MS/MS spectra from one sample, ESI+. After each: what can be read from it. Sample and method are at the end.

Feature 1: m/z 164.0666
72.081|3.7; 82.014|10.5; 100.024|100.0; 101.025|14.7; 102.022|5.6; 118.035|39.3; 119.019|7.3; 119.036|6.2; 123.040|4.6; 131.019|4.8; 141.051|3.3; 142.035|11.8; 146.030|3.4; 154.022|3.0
Probably not a sample metabolite as such: magnesium adduct ion, MgC6H10N3O+. Observed at 13 s.

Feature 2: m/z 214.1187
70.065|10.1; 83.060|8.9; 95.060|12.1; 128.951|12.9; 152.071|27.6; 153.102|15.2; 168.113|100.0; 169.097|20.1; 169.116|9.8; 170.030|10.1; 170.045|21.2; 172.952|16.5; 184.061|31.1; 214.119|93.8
Likely formula C9H15N3O3 ([M+H]+, ion C9H16N3O3+). Observed at 18 s.
Peak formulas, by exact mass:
- m/z 214.119 C9H16N3O3+ (precursor)
- m/z 169.097 C8H13N2O2+ loss of CH3NO
- m/z 168.113 C8H14N3O+ loss of CH2O2
- m/z 153.102 C8H13N2O+ loss of CH3NO2
- m/z 152.071 C8H10NO2+ loss of CH6N2O
- m/z 95.060 C5H7N2+ loss of C4H9NO3
- m/z 83.060 C4H7N2+ loss of C5H9NO3
- m/z 70.065 C4H8N+ loss of C5H8N2O3
Chance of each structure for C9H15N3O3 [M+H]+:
- CC(CO)NC(Cc1cnc[nH]1)C(=O)O, p=32%
- 2-(3-hydroxypropylamino)-3-(1H-imidazol-5-yl)propanoic acid, O=C(O)C(Cc1cnc[nH]1)NCCCO, p=19%
- 2-(2-hydroxypropylamino)-3-(1H-imidazol-5-yl)propanoic acid, CC(O)CNC(Cc1cnc[nH]1)C(=O)O, p=5%
- other, p=44%

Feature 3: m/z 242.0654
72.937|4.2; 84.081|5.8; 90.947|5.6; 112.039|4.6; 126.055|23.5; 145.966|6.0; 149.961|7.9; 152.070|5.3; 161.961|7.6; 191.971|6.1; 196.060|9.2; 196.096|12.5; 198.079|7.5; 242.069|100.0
Mass differences fit CH2O2 to 196.060. Small ions: 112.039 C5H6NO2+, 84.081 C5H10N+. Observed at 21 s.

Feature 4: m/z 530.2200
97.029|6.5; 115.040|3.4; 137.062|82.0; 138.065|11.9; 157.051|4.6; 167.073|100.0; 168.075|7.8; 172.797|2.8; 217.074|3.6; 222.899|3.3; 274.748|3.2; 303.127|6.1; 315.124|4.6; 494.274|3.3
Ion formula probably C24H36NO12+. Another ion of the same compound would help confirm this. Observed at 43 s.
Peak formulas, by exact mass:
- m/z 303.127 C10H23O10+
- m/z 97.029 C5H5O2+

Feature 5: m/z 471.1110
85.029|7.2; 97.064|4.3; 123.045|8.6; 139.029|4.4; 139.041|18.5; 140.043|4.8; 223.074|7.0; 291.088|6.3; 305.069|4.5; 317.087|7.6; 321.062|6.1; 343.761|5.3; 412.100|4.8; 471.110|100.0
Likely formula C18H24O13 ([M+Na]+, ion C18H24NaO13+). Another ion of the same compound would help confirm this. Observed at 48 s.
Peak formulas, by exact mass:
- m/z 471.110 C18H24NaO13+ (precursor)
- m/z 321.062 C15H13O8+ loss of C3H11NaO5
- m/z 305.069 C8H17O12+ loss of C10H7NaO
- m/z 291.088 C15H15O6+ loss of C3H9NaO7
- m/z 123.045 C7H7O2+
- m/z 97.064 C6H9O+
- m/z 85.029 C4H5O2+

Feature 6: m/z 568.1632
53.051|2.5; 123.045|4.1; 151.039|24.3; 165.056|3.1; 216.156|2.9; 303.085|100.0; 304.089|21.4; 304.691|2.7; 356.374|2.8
Ion formula probably C25H30NO14+. Observed at 52 s.
Peak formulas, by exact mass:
- m/z 303.085 C16H15O6+
- m/z 151.039 C8H7O3+
- m/z 123.045 C7H7O2+

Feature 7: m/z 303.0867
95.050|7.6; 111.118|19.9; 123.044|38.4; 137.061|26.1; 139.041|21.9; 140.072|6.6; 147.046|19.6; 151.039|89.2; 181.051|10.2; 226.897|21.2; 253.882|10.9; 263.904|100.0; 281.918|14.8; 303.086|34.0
Likely formula C16H14O6 ([M+H]+, ion C16H15O6+). Some main peaks are unassigned, so the spectrum may be mixed. Observed at 57 s.

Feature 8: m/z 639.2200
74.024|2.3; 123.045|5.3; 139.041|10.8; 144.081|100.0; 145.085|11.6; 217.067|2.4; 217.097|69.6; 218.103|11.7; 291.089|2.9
Candidate ion formulas, none certain: C25H39N2O17+, score 0.09. Small ions: 144.081 C10H10N+. Observed at 76 s.

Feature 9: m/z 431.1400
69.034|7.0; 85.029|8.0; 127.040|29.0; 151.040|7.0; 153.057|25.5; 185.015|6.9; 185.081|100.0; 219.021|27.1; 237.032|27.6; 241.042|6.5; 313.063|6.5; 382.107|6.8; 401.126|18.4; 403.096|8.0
Small ions: 85.029 C4H5O2+. Observed at 97 s.

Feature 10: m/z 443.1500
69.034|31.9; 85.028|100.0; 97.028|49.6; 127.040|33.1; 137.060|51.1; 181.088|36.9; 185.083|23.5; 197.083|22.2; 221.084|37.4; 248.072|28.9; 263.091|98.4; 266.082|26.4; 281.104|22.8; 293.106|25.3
Small ions: 85.028 C4H5O2+, 69.034 C4H5O+. Observed at 103 s.

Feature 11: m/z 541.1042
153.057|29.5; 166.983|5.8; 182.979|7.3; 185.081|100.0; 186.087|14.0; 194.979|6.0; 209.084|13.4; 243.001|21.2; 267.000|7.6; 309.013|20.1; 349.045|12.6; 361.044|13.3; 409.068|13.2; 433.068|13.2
Mass differences fit C6H12O6 to 361.044. Observed at 104 s.

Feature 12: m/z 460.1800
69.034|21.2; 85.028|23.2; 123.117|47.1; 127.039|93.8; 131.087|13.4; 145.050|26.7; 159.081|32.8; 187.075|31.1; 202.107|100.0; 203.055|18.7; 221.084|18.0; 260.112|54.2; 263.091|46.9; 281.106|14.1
Ion formula C20H30NO11+; adduct and structure open. A better scan would help confirm this. Observed at 104 s.
Peak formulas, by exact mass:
- m/z 263.091 C14H15O5+ loss of C6H15NO6
- m/z 260.112 C11H18NO6+
- m/z 203.055 C8H11O6+
- m/z 202.107 C9H16NO4+
- m/z 187.075 C12H11O2+
- m/z 159.081 C11H11O+
- m/z 145.050 C6H9O4+
- m/z 127.039 C6H7O3+
- m/z 123.117 C9H15+
- m/z 85.028 C4H5O2+
- m/z 69.034 C4H5O+

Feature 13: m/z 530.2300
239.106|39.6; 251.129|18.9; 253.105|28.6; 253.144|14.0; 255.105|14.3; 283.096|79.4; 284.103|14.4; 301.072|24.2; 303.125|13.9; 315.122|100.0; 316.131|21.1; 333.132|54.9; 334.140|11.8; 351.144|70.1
Candidate ion formulas, none certain: C28H37NO7P+, score 0.09. Observed at 113 s.

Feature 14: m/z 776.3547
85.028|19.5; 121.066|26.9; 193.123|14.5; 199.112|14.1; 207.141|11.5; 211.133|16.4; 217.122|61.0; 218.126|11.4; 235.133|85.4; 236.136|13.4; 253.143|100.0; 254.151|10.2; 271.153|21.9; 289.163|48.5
Small ions: 85.028 C4H5O2+. Observed at 130 s.

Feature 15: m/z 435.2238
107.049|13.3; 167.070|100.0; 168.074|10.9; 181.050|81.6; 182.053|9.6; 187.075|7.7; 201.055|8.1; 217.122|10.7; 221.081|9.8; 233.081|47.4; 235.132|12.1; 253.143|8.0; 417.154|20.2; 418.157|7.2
Ion formula probably C21H31N4O6+. This spectrum alone may not be enough to confirm it. Observed at 143 s.
Peak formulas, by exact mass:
- m/z 235.132 C14H19O3+
- m/z 217.122 C14H17O2+
- m/z 201.055 C12H9O3+
- m/z 187.075 C12H11O2+
- m/z 167.070 C9H11O3+
- m/z 107.049 C7H7O+
Chance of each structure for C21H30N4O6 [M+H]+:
- CC(C)C(NC(=O)C1CCCN1C(=O)C(Cc1ccc(O)cc1)NC(=O)CN)C(=O)O (in silico), p=11%
- other, p=89%

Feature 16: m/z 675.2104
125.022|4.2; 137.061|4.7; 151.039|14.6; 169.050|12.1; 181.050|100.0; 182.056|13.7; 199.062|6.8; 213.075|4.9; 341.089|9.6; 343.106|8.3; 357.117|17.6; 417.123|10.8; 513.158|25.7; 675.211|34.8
Ion formula probably C29H39O18+. Likely class: Tannins. Observed at 144 s.
Peak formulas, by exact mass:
- m/z 675.211 C29H39O18+ (precursor)
- m/z 513.158 C23H29O13+ loss of C6H10O5
- m/z 417.123 C14H25O14+
- m/z 357.117 C16H21O9+
- m/z 341.089 C15H17O9+
- m/z 213.075 C10H13O5+
- m/z 181.050 C9H9O4+
- m/z 169.050 C8H9O4+
- m/z 151.039 C8H7O3+

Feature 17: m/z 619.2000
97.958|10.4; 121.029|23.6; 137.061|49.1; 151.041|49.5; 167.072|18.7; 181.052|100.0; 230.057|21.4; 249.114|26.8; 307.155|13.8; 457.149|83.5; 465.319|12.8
Ion formula C28H36NaO14+; adduct and structure open. Another ion of the same compound would help confirm this. Observed at 146 s.

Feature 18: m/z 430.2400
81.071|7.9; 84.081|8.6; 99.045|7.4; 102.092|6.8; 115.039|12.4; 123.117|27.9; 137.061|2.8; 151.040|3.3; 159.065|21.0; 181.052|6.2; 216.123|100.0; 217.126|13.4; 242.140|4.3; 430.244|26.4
[M+H]+ of C21H35NO8, probably COC(=O)CCC(=O)OCCN1C(C)(C)CC(OC(=O)CCC(=O)OC)CC1(C)C. Likely class: Carboxylic acids and derivatives. Observed at 148 s.
Peak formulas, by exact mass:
- m/z 430.244 C21H36NO8+ (precursor)
- m/z 242.140 C12H20NO4+ loss of C9H16O4
- m/z 216.123 C10H18NO4+
- m/z 159.065 C7H11O4+ (*CCOC(=O)CCC(=O)OC)
- m/z 123.117 C9H15+
- m/z 115.039 C5H7O3+ (*C(=O)CCC(=O)OC)
- m/z 102.092 C5H12NO+
- m/z 99.045 C5H7O2+
- m/z 84.081 C5H10N+ tetrahydropyridinium (piperidine type)
- m/z 81.071 C6H9+
Chance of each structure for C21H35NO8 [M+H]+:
- COC(=O)CCC(=O)OCCN1C(C)(C)CC(OC(=O)CCC(=O)OC)CC1(C)C, p=76%
- other, p=24%

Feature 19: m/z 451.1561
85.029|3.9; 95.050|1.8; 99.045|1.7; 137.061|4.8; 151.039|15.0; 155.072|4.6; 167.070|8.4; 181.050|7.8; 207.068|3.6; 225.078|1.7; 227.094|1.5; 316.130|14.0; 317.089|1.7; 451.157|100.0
Small ions: 95.050 C6H7O+, 85.029 C4H5O2+. Observed at 150 s.

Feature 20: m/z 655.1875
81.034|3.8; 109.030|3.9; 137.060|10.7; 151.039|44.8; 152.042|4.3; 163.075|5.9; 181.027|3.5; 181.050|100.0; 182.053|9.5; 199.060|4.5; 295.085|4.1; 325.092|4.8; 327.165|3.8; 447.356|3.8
Ion formula probably C29H35O17+. Observed at 152 s.
Peak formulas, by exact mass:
- m/z 325.092 C15H17O8+
- m/z 199.060 C9H11O5+
- m/z 181.050 C9H9O4+
- m/z 163.075 C10H11O2+
- m/z 151.039 C8H7O3+
- m/z 137.060 C8H9O2+

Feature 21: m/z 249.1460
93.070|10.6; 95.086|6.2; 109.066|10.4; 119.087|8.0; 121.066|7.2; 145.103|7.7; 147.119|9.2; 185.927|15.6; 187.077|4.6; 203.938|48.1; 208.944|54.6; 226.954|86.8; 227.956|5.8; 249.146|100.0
Small ions: 109.066 C7H9O+, 95.086 C7H11+, 93.070 C7H9+. Observed at 178 s.

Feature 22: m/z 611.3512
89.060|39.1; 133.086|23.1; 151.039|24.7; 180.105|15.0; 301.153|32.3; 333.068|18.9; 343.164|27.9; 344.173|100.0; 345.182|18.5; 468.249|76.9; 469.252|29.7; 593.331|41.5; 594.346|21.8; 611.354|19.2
Small ions: 89.060 C4H9O2+. Observed at 179 s.

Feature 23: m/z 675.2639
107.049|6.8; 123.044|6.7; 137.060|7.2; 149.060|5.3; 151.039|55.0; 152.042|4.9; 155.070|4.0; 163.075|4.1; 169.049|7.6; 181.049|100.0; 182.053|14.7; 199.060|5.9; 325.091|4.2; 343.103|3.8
Tentatively COc1cc(CC(CO)C(CO)Cc2ccc(OC3OC(COC(=O)c4ccc(O)c(OC)c4)C(O)C(O)C3O)c(OC)c2)ccc1O or a related isomer (C34H42O14, [M+H]+). Likely class: Lignan glycosides. Observed at 184 s.
Peak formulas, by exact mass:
- m/z 325.091 C15H17O8+
- m/z 199.060 C9H11O5+
- m/z 181.049 C9H9O4+
- m/z 169.049 C8H9O4+
- m/z 163.075 C10H11O2+
- m/z 151.039 C8H7O3+
- m/z 149.060 C9H9O2+
- m/z 137.060 C8H9O2+
- m/z 123.044 C7H7O2+
- m/z 107.049 C7H7O+
Chance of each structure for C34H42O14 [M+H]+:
- COc1cc(CC(CO)C(CO)Cc2ccc(OC3OC(COC(=O)c4ccc(O)c(OC)c4)C(O)C(O)C3O)c(OC)c2)ccc1O, p=54%
- other, p=46%

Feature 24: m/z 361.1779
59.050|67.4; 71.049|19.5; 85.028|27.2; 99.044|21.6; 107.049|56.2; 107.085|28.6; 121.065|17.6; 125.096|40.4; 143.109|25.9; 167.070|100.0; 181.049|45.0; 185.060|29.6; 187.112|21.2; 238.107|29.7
Small ions: 107.085 C8H11+, 85.028 C4H5O2+, 59.050 C3H7O+. Observed at 192 s.

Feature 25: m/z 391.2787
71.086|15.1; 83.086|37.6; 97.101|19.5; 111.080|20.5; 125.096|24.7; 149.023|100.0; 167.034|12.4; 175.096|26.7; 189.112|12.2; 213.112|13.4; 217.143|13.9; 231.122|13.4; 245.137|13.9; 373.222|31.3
Small ions: 97.101 C7H13+, 83.086 C6H11+, 71.086 C5H11+. Observed at 209 s.

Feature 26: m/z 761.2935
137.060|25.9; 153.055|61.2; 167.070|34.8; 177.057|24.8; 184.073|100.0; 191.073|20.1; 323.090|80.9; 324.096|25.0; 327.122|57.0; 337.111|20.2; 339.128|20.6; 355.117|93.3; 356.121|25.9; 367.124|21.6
No confident match or formula. Observed at 227 s.

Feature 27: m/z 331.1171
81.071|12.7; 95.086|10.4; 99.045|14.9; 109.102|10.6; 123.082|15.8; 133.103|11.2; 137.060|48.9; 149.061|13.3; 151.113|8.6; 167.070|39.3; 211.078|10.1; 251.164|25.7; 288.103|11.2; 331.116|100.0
Likely formula C18H18O6 ([M+H]+, ion C18H19O6+). Observed at 231 s.
Peak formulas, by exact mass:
- m/z 331.116 C18H19O6+ (precursor)
- m/z 167.070 C9H11O3+ loss of C9H8O3
- m/z 151.113 C10H15O+ loss of C8H4O5
- m/z 137.060 C8H9O2+ loss of C10H10O4
- m/z 109.102 C8H13+
- m/z 99.045 C5H7O2+
- m/z 95.086 C7H11+
- m/z 81.071 C6H9+

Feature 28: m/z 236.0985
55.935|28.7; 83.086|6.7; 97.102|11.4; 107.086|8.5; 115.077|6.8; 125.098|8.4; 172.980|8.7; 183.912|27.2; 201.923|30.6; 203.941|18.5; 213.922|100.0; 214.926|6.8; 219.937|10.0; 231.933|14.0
Unknown. Observed at 233 s.

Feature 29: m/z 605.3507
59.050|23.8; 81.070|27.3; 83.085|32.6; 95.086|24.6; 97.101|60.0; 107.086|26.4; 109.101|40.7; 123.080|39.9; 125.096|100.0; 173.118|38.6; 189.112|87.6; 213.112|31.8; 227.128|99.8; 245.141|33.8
Ion formula probably C30H53O12+. A better scan would help confirm this. Observed at 271 s.
Peak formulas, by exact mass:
- m/z 227.128 C12H19O4+
- m/z 213.112 C11H17O4+
- m/z 189.112 C9H17O4+
- m/z 173.118 C9H17O3+
- m/z 125.096 C8H13O+
- m/z 123.080 C8H11O+
- m/z 109.101 C8H13+
- m/z 107.086 C8H11+
- m/z 97.101 C7H13+
- m/z 95.086 C7H11+
- m/z 83.085 C6H11+
- m/z 81.070 C6H9+
- m/z 59.050 C3H7O+

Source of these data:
Source: Homo sapiens
Instrument: Q Exactive
Study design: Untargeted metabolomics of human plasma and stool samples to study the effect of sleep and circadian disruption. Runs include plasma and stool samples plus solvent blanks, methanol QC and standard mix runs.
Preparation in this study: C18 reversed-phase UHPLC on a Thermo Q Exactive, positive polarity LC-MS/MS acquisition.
Method: C18 RP-UHPLC, positive mode, Q Exactive
Material: feces
Project: ONR HumanStudy
